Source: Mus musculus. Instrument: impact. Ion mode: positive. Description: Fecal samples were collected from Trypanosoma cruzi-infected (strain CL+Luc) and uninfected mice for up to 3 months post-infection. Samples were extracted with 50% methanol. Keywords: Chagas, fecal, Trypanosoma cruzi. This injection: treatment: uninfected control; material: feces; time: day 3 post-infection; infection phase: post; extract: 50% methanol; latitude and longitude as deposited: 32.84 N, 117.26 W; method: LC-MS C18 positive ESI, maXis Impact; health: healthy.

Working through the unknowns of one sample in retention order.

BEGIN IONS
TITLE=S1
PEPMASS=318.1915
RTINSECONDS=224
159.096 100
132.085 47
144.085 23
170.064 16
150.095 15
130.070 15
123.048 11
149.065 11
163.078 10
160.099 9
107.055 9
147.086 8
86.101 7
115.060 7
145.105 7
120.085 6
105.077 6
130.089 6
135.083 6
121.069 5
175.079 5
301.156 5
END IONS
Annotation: Ion formula probably C15H28NO6+. This spectrum alone may not be enough to confirm it. Some main peaks are unassigned, so the spectrum may be mixed.

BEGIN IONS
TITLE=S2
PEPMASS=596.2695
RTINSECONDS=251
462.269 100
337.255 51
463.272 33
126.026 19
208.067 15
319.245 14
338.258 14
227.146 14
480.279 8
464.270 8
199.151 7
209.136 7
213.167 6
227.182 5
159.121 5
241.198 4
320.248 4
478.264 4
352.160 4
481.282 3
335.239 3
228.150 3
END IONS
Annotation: Tentative formulas, best first: C33H42NO7S+, score 0.11.

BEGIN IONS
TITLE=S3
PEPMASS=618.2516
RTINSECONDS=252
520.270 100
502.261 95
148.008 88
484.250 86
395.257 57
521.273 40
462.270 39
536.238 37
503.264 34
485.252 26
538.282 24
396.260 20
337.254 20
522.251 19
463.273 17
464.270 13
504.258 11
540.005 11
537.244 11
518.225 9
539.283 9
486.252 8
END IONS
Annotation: Ion formula probably C26H46NNaO10PS+.
Peak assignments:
  148.008 = C4H6NO3S+
Ranked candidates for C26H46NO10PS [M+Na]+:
  CC(CCC(=O)NCCS(=O)(=O)O)C1CCC2C3C(O)CC4CC(OP(=O)(O)O)CCC4(C)C3CC(O)C12C 0.15
  other 0.85

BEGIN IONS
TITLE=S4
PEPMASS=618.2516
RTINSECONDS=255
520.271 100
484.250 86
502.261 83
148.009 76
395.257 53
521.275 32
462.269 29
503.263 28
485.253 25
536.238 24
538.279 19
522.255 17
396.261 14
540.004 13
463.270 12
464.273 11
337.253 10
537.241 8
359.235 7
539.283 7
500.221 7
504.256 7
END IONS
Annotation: Ion formula probably C26H46NNaO10PS+.
Ranked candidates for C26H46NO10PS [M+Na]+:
  CC(CCC(=O)NCCS(=O)(=O)O)C1CCC2C3C(O)CC4CC(OP(=O)(O)O)CCC4(C)C3CC(O)C12C 0.17
  other 0.83

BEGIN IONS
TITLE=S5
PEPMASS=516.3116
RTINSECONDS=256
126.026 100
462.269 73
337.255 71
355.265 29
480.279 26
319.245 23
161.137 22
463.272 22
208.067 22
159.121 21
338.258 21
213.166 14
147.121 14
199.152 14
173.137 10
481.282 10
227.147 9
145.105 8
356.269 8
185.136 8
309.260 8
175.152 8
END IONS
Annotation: Tentative formulas, best first: C25H46N3O6S+, score 0.09.

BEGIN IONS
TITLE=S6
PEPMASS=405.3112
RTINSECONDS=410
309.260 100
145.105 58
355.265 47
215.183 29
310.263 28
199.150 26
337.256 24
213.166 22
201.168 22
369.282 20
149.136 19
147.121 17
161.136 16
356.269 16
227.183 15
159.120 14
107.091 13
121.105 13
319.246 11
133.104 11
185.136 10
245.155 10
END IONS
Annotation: Ion formula probably C27H42NaO+. This ion alone may not settle the call. Some main peaks are unassigned, so the spectrum may be mixed.

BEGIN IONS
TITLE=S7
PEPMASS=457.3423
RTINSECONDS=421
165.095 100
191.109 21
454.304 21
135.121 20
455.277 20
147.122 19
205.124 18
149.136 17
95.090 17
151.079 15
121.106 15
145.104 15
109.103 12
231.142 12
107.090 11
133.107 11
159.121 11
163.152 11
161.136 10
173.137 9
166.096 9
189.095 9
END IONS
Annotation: No annotation.

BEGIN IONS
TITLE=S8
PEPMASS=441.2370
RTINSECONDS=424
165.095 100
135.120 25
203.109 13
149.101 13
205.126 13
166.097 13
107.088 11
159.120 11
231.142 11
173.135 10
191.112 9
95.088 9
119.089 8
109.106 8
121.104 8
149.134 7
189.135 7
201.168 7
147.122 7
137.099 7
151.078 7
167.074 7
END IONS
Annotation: No confident match or formula.
